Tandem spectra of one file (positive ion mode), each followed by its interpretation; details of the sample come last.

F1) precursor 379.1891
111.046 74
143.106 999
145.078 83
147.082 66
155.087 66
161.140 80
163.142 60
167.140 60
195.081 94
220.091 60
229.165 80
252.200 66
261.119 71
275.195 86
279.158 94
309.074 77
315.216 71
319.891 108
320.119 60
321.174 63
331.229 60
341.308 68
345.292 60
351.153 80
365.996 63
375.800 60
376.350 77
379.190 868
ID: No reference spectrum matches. No confident formula. By mass alone: 161.140 C6H17N4O+. Eluted at 4.1 min.

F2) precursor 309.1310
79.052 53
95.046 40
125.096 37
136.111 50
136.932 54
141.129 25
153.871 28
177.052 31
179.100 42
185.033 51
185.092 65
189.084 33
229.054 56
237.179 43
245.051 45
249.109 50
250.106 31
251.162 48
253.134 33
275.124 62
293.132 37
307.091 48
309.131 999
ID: Tentative composition C14H22NaO6+. Eluted at 4.5 min.

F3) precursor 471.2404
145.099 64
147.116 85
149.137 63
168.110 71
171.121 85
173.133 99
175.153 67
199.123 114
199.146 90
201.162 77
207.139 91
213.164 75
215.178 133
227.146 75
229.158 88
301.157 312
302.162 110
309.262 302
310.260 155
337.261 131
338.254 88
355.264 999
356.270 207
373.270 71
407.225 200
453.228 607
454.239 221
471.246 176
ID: C24H39O7S+; most likely C24H38O7S as [M+H]+. No structure assigned. Class: Steroids and steroid derivatives. Eluted at 4.0 min.
Chance of each structure for C24H38O7S [M+H]+: CC(CCC(=O)O)C1CCC2C3CCC4CC(OS(=O)(=O)O)CCC4(C)C3CC(=O)C12C (in silico), p=18%; CC(C=CC(=O)O)C1CCC2C3C(O)CC4CC(OS(=O)(=O)O)CCC4(C)C3CCC12C (in silico), p=3%; not listed, p=79%

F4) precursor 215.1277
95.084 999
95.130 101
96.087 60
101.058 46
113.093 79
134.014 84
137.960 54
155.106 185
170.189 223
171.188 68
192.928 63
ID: Ion formula C11H19O4+; adduct and structure open. This scan alone may not settle the call. Eluted at 4.3 min.

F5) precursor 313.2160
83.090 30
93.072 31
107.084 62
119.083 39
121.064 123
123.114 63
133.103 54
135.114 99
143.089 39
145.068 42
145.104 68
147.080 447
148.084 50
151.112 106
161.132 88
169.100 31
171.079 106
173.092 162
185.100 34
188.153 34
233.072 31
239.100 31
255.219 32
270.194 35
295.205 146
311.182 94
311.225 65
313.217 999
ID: C21H29O2+; most likely C21H28O2 as [M+H]+. No structure assigned. Class: Steroids and steroid derivatives. Eluted at 4.8 min.
Chance of each structure for C21H28O2 [M+H]+: C=CC1CCC2C3CCC4=CC(=O)C=CC4(C)C3C(O)CC12C, p=14%; CC=C1C(O)CC2C3CCc4cc(OC)ccc4C3CCC12C, p=9%; 15beta-hydroxypregna-1,4,20-trien-3-one, C=CC1CC(O)C2C3CCC4=CC(=O)C=CC4(C)C3CCC12C, p=4%; not listed, p=73%

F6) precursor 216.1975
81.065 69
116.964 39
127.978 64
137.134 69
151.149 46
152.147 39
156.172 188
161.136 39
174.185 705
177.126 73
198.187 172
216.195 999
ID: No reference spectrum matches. No confident formula. Losses from the precursor: H2O to 198.187. By mass alone: 174.185 C10H24NO+. Eluted at 4.5 min.

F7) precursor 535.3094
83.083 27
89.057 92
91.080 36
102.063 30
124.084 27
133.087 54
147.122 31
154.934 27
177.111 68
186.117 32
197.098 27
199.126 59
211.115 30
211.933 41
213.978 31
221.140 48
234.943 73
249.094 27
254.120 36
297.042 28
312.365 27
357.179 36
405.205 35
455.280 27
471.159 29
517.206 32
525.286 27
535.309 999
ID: Tentative composition C24H48NaO11+. This ion alone may not settle the call. Eluted at 4.3 min.

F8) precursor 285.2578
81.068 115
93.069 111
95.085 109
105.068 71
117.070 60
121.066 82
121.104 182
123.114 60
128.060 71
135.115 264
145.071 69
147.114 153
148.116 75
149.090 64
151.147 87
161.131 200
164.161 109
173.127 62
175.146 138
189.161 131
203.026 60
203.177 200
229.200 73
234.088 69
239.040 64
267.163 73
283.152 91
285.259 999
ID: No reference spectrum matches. No confident formula. By mass alone: 161.131 C12H17+, 117.070 C9H9+, 95.085 C7H11+. Eluted at 4.2 min.

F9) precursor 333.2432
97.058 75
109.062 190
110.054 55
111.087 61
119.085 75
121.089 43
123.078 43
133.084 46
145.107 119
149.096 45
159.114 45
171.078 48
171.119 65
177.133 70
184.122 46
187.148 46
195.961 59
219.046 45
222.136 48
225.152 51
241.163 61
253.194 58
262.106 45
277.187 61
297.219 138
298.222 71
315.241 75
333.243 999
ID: Tentative composition C21H33O3+. Eluted at 4.0 min.

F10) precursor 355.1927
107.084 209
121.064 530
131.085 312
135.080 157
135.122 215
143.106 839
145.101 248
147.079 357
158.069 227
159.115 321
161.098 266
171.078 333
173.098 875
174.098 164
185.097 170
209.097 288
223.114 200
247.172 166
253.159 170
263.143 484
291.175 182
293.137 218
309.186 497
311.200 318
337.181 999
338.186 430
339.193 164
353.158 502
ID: Tentative composition C22H27O4+. This scan alone may not settle the call. Eluted at 4.1 min.

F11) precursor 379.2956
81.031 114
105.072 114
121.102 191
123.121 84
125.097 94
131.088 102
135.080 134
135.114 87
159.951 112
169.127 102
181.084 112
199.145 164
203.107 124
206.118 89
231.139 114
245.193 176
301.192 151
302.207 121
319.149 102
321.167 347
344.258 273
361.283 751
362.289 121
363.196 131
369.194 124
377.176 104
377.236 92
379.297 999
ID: Main product ions: 361.283 C22H37N2O2+, 344.258 C22H34NO2+, 121.102 C9H13+. Tentative composition C22H39N2O3+. Eluted at 4.7 min.

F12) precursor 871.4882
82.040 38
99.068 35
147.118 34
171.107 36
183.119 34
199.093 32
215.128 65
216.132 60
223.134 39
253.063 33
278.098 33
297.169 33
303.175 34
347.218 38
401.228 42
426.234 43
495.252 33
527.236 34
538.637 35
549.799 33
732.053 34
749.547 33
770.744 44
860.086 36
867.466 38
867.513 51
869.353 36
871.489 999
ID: Ion formula C39H76NaO19+; adduct and structure open. This ion alone may not settle the call. Eluted at 4.1 min.

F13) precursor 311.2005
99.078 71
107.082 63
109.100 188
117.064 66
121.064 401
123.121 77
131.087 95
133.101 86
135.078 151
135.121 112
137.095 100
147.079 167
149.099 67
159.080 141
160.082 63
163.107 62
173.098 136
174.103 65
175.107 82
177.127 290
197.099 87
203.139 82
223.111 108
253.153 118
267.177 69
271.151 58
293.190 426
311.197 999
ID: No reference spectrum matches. Candidate ion formulas, none certain: C21H27O2+ 0.94. The first would be C21H26O2 as [M+H]+. If C21H27O2+: fragments: 293.190 C21H25O+, 177.127 C12H17O+, 121.064 C8H9O+, 109.100 C8H13+. Losses from the precursor: H2O to 293.190. Eluted at 4.1 min.

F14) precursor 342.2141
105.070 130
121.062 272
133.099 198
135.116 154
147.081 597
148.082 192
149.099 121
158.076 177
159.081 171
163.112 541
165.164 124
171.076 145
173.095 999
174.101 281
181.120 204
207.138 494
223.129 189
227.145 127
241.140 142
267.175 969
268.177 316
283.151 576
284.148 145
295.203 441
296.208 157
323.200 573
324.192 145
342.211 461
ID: Tentative composition C22H29O3+. The selected precursor is its M+1 isotope peak. Eluted at 4.1 min.

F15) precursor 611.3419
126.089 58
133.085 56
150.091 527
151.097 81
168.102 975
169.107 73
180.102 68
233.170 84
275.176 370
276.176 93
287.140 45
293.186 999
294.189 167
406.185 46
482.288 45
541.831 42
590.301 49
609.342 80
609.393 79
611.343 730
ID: C33H47N4O7+; most likely C33H46N4O7 as [M+H]+. No structure assigned. Class: Tetrapyrroles and derivatives. Eluted at 4.2 min.

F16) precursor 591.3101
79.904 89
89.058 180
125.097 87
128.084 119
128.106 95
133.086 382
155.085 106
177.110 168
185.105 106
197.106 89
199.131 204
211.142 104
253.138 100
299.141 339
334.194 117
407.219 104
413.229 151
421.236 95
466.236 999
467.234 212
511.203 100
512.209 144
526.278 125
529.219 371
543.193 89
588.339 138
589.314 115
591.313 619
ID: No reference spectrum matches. No confident formula. By mass alone: 155.085 C12H11+, 133.086 C6H13O3+, 125.097 C8H13O+. Often a marker: 133.086 (polyethylene glycol unit); isomers are possible. Eluted at 4.2 min.

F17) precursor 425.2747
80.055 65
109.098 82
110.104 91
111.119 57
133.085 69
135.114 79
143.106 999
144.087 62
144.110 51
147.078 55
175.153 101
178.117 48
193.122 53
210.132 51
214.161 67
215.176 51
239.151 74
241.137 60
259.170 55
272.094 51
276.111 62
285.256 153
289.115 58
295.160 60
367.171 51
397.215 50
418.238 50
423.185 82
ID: Tentative composition C20H41O9+. This scan alone may not settle the call. Eluted at 4.2 min.

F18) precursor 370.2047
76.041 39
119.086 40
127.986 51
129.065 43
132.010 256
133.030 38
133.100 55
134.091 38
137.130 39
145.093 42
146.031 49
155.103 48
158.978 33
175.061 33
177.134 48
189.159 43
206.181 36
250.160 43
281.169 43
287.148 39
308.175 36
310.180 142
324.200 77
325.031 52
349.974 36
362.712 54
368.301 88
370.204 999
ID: Tentative composition C19H32NO4S+. This scan alone may not settle the call. Eluted at 4.7 min.

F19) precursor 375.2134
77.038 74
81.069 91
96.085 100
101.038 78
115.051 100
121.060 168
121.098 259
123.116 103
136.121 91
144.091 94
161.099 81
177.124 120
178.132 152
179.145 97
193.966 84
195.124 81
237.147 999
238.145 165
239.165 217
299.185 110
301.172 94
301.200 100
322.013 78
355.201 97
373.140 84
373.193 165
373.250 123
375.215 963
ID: Tentative composition C20H32NaO5+. This ion alone may not settle the call. Eluted at 4.6 min.

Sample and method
Sample origin: Homo sapiens
Acquired on: maXis
Study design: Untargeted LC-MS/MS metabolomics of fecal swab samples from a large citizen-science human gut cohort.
Clinical group: unhealthy (not otherwise specified)
Extract: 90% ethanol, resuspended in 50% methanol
Material: feces
Study: AmericanGut3K dataset
